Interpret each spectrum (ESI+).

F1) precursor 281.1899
mass_to_charge: 281.1904; y: 1.000; ion: C20H25O+ precursor
mass_to_charge: 197.1647; y: 0.555
mass_to_charge: 159.0805; y: 0.398; ion: C11H11O+
mass_to_charge: 95.0856; y: 0.323; ion: C7H11+
mass_to_charge: 140.1070; y: 0.270
mass_to_charge: 109.1012; y: 0.250; ion: C8H13+
mass_to_charge: 81.0700; y: 0.185; ion: C6H9+
mass_to_charge: 119.0858; y: 0.161; ion: C9H11+
mass_to_charge: 197.1325; y: 0.143; ion: C15H17+
mass_to_charge: 107.0856; y: 0.134; ion: C8H11+
mass_to_charge: 133.1013; y: 0.134; ion: C10H13+
mass_to_charge: 121.1013; y: 0.120; ion: C9H13+
mass_to_charge: 143.0854; y: 0.118; ion: C11H11+
mass_to_charge: 123.1167; y: 0.117; ion: C9H15+
mass_to_charge: 171.1166; y: 0.109; ion: C13H15+
mass_to_charge: 93.0700; y: 0.095; ion: C7H9+
mass_to_charge: 147.1171; y: 0.092; ion: C11H15+
mass_to_charge: 225.1266; y: 0.090; ion: C16H17O+
mass_to_charge: 207.1167; y: 0.088; ion: C16H15+
mass_to_charge: 239.1429; y: 0.087; ion: C17H19O+
mass_to_charge: 83.0856; y: 0.087; ion: C6H11+
mass_to_charge: 263.1799; y: 0.086; ion: C20H23+
mass_to_charge: 131.0855; y: 0.075; ion: C10H11+
mass_to_charge: 91.0540; y: 0.073; ion: C7H7+
mass_to_charge: 105.0704; y: 0.066; ion: C8H9+
mass_to_charge: 211.1112; y: 0.066; ion: C15H15O+
mass_to_charge: 221.1336; y: 0.065
mass_to_charge: 169.1006; y: 0.065; ion: C13H13+
mass_to_charge: 207.1740; y: 0.062
mass_to_charge: 137.0968; y: 0.061; ion: C9H13O+
mass_to_charge: 97.1015; y: 0.061; ion: C7H13+
mass_to_charge: 161.0958; y: 0.059; ion: C11H13O+
mass_to_charge: 223.1469; y: 0.057
mass_to_charge: 85.1012; y: 0.056; ion: C6H13+
mass_to_charge: 161.1325; y: 0.056; ion: C12H17+
mass_to_charge: 137.1327; y: 0.055; ion: C10H17+
Ion formula C20H25O+; adduct and structure open. tR 642 s.

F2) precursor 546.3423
mass_to_charge: 335.1491; y: 1.000; ion: C18H23O6+
mass_to_charge: 89.0598; y: 0.810
mass_to_charge: 325.1437; y: 0.692
mass_to_charge: 133.0860; y: 0.539
mass_to_charge: 269.0810; y: 0.459; ion: C16H13O4+
mass_to_charge: 121.0648; y: 0.377; ion: C8H9O+
mass_to_charge: 303.1229; y: 0.356; ion: C17H19O5+
mass_to_charge: 511.3058; y: 0.342; ion: C31H43O6+
mass_to_charge: 221.1171; y: 0.340; ion: C13H17O3+
mass_to_charge: 399.1802; y: 0.296
mass_to_charge: 367.1544; y: 0.287
mass_to_charge: 291.2318; y: 0.268; ion: C19H31O2+
mass_to_charge: 85.0286; y: 0.266; ion: C4H5O2+
mass_to_charge: 473.2543; y: 0.261; ion: C27H37O7+
mass_to_charge: 149.0962; y: 0.228; ion: C10H13O+
mass_to_charge: 165.0911; y: 0.218; ion: C10H13O2+
mass_to_charge: 455.2437; y: 0.214
mass_to_charge: 209.1173; y: 0.204; ion: C12H17O3+
mass_to_charge: 423.2154; y: 0.199
mass_to_charge: 275.1279; y: 0.167; ion: C16H19O4+
mass_to_charge: 441.2278; y: 0.164
mass_to_charge: 403.2342; y: 0.155
mass_to_charge: 135.0806; y: 0.153; ion: C9H11O+
mass_to_charge: 381.2069; y: 0.145
mass_to_charge: 203.0703; y: 0.136; ion: C12H11O3+
mass_to_charge: 417.1895; y: 0.134
mass_to_charge: 279.0867; y: 0.133; ion: C14H15O6+
mass_to_charge: 147.0805; y: 0.132; ion: C10H11O+
mass_to_charge: 385.1643; y: 0.130
mass_to_charge: 245.1174; y: 0.128; ion: C15H17O3+
mass_to_charge: 529.3059; y: 0.128
mass_to_charge: 237.1113; y: 0.123; ion: C13H17O4+
mass_to_charge: 85.1014; y: 0.122; ion: C6H13+
mass_to_charge: 175.1122; y: 0.117; ion: C12H15O+
mass_to_charge: 497.2907; y: 0.114; ion: C30H41O6+
mass_to_charge: 259.1326; y: 0.105; ion: C16H19O3+
Tentative composition C31H48NO7+. tR 636 s.

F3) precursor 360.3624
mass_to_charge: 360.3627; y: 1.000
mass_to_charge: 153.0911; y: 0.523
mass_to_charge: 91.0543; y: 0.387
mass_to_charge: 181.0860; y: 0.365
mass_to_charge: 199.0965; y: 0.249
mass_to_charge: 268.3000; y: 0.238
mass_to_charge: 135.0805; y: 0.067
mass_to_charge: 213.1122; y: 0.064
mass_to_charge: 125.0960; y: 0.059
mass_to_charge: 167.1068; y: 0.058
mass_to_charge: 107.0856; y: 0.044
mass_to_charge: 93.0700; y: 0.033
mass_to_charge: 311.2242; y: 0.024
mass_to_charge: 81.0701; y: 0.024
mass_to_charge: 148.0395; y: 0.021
Ion formula C25H46N+; adduct and structure open. tR 637 s.

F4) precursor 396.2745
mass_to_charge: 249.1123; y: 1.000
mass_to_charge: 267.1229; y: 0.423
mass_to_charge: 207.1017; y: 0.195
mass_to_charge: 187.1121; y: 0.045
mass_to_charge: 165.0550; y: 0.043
Tentative composition C22H38NO5+. Some main peaks are unassigned, so the spectrum may be mixed. tR 636 s.

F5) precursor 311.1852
mass_to_charge: 209.1173; y: 1.000; ion: C12H17O3+
mass_to_charge: 237.1123; y: 0.902; ion: C13H17O4+
mass_to_charge: 255.1228; y: 0.178; ion: C13H19O5+
mass_to_charge: 153.0547; y: 0.080; ion: C8H9O3+
mass_to_charge: 293.1749; y: 0.078; ion: C17H25O4+
mass_to_charge: 311.1859; y: 0.071; ion: C17H27O5+ precursor
mass_to_charge: 181.0496; y: 0.047; ion: C9H9O4+
mass_to_charge: 191.1066; y: 0.042; ion: C12H15O2+
mass_to_charge: 111.0441; y: 0.041; ion: C6H7O2+
Likely formula C17H26O5 ([M+H]+, ion C17H27O5+). tR 637 s.

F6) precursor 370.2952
mass_to_charge: 227.1279; y: 1.000; ion: C12H19O4+
mass_to_charge: 121.0649; y: 0.912; ion: C8H9O+
mass_to_charge: 321.2072; y: 0.907
mass_to_charge: 165.0910; y: 0.750; ion: C10H13O2+
mass_to_charge: 325.3299; y: 0.563
mass_to_charge: 289.2164; y: 0.511; ion: C19H29O2+
mass_to_charge: 95.0855; y: 0.410; ion: C7H11+
mass_to_charge: 91.0540; y: 0.397; ion: C7H7+
mass_to_charge: 93.0701; y: 0.347; ion: C7H9+
mass_to_charge: 173.1325; y: 0.346; ion: C13H17+
mass_to_charge: 133.1011; y: 0.332; ion: C10H13+
mass_to_charge: 89.0598; y: 0.331
mass_to_charge: 119.0854; y: 0.318; ion: C9H11+
mass_to_charge: 289.1802; y: 0.312
mass_to_charge: 105.0700; y: 0.277; ion: C8H9+
mass_to_charge: 147.1167; y: 0.258; ion: C11H15+
mass_to_charge: 121.1010; y: 0.250; ion: C9H13+
mass_to_charge: 81.0700; y: 0.249; ion: C6H9+
mass_to_charge: 109.1012; y: 0.246; ion: C8H13+
mass_to_charge: 107.0854; y: 0.241; ion: C8H11+
mass_to_charge: 135.1165; y: 0.222; ion: C10H15+
mass_to_charge: 145.1010; y: 0.221; ion: C11H13+
mass_to_charge: 133.0857; y: 0.212
mass_to_charge: 131.0856; y: 0.203; ion: C10H11+
mass_to_charge: 159.1166; y: 0.182; ion: C12H15+
mass_to_charge: 161.1325; y: 0.178; ion: C12H17+
mass_to_charge: 79.0546; y: 0.171; ion: C6H7+
mass_to_charge: 197.1330; y: 0.168; ion: C15H17+
mass_to_charge: 321.2422; y: 0.168; ion: C20H33O3+
mass_to_charge: 171.1168; y: 0.167; ion: C13H15+
mass_to_charge: 169.1010; y: 0.166; ion: C13H13+
mass_to_charge: 183.1172; y: 0.150; ion: C14H15+
mass_to_charge: 239.1794; y: 0.139; ion: C18H23+
mass_to_charge: 157.1012; y: 0.139; ion: C12H13+
mass_to_charge: 237.1125; y: 0.127
mass_to_charge: 139.0754; y: 0.126; ion: C8H11O2+
Likely formula C21H36O4 ([M+NH4]+, ion C21H40NO4+). tR 641 s.

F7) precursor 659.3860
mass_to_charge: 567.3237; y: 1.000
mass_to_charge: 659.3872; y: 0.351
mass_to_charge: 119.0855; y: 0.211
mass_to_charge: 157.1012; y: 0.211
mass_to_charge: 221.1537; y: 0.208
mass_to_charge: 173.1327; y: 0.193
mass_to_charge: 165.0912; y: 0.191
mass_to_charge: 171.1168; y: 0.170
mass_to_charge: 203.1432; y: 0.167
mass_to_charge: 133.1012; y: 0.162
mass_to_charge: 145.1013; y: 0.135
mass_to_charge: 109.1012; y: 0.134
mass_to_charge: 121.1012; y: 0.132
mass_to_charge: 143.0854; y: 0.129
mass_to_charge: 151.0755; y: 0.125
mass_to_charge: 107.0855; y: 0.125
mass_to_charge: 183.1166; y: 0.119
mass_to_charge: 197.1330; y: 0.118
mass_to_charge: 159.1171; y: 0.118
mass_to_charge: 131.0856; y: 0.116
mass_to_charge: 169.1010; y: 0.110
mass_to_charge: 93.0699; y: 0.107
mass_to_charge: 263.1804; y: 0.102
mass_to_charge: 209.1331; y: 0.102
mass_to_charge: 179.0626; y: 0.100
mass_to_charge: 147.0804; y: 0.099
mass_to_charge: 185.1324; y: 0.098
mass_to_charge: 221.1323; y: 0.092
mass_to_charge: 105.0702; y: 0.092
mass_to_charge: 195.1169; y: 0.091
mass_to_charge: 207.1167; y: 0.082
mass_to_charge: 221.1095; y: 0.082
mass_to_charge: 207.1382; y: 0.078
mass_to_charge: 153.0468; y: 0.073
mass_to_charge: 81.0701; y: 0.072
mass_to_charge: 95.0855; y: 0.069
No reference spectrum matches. Tentative formulas, best first: C41H56O5P+ (score 0.26, explains 100%); C31H55N4O11+ (score 0.20, explains 100%). Small ions: 173.1327 C13H17+, 171.1168 C13H15+, 169.1010 C13H13+, 165.0912 C10H13O2+, 159.1171 C12H15+, 157.1012 C12H13+, 151.0755 C9H11O2+, 145.1013 C11H13+, 143.0854 C11H11+, 133.1012 C10H13+, 131.0856 C10H11+, 121.1012 C9H13+, 119.0855 C9H11+, 109.1012 C8H13+, 107.0855 C8H11+, 105.0702 C8H9+, 95.0855 C7H11+, 93.0699 C7H9+, 81.0701 C6H9+. tR 637 s.

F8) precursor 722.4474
mass_to_charge: 237.1122; y: 1.000; ion: C13H17O4+
mass_to_charge: 293.1749; y: 0.439; ion: C17H25O4+
mass_to_charge: 209.1173; y: 0.376; ion: C12H17O3+
mass_to_charge: 687.4115; y: 0.248; ion: C39H59O10+
mass_to_charge: 181.0495; y: 0.110; ion: C9H9O4+
mass_to_charge: 85.0286; y: 0.099; ion: C4H5O2+
mass_to_charge: 221.1173; y: 0.084; ion: C13H17O3+
mass_to_charge: 395.2438; y: 0.080; ion: C22H35O6+
mass_to_charge: 265.1807; y: 0.051; ion: C16H25O3+
mass_to_charge: 191.1072; y: 0.049; ion: C12H15O2+
mass_to_charge: 207.1013; y: 0.040; ion: C12H15O3+
Tentative composition C39H64NO11+. tR 640 s.

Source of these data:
Source given for the study: Ocean Environmental Samples
Instrument: Q Exactive
Study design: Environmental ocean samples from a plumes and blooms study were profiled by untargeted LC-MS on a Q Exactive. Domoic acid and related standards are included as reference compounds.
Method: Q Exactive LC-MS
Dataset: 220420 PlumesBlooms EnvMetabOrbi
Tags: Ocean
